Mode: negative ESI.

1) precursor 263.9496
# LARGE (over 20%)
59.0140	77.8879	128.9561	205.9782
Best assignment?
Likely inorganic or metal-containing ion. It comes off at 20.8 min. CE 30.

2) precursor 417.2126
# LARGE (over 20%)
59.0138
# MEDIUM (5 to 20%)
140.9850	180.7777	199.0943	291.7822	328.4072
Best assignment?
Ion formula probably C20H33O9-. This scan alone may not settle the call. The spectrum may be mixed. It comes off at 20.8 min. CE 30.
Assigned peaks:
59.0138 C2H3O2-

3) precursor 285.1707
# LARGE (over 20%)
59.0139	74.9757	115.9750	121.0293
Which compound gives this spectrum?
Ion formula probably C15H25O5-. The spectrum may be mixed. It comes off at 20.8 min. CE 30.
Assigned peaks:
59.0139 C2H3O2-
115.9750 C3O5-•
121.0293 C7H5O2-

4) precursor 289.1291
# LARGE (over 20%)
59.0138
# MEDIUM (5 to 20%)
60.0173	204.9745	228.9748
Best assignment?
Ion formula probably C13H21O7-. Another ion of the same compound would help confirm this. The spectrum may be mixed. It comes off at 20.8 min. CE 30.
Assigned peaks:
59.0138 C2H3O2-

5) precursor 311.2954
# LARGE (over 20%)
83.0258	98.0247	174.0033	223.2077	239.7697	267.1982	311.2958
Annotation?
C20H39O2-; most likely C20H40O2 as [M-H]-. No structure assigned. The spectrum may be mixed. It comes off at 20.8 min. CE 30.

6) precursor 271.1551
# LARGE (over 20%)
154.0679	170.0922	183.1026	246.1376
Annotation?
Ion formula probably C14H23O5-. This scan alone may not settle the call. The spectrum may be mixed. It comes off at 20.8 min. CE 30.

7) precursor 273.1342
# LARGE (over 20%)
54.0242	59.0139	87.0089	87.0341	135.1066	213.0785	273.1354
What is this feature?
The ion is C13H21O6-. This scan alone may not settle the call. It comes off at 20.8 min. CE 30.
Assigned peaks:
59.0139 C2H3O2-
87.0089 C3H3O3-
273.1354 precursor

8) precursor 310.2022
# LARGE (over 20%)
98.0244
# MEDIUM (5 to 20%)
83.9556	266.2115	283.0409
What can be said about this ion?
Ion formula probably C17H28NO4-. It comes off at 20.8 min. CE 30.
Assigned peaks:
98.0244 C4H4NO2-

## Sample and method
Organism: Caenorhabditis elegans
Acquired on: Thermo Orbitrap ID-X Tribrid
Sample: genotype: osm-8(dr170) ptr-23(dr180) double mutant; medium: NGM plates with OP50, 51 mM NaCl; time: day 1 adult; material: whole worms (day 1 adults); method: negative mode lipidomics, C18; sample source: C.Elegans tissue
Data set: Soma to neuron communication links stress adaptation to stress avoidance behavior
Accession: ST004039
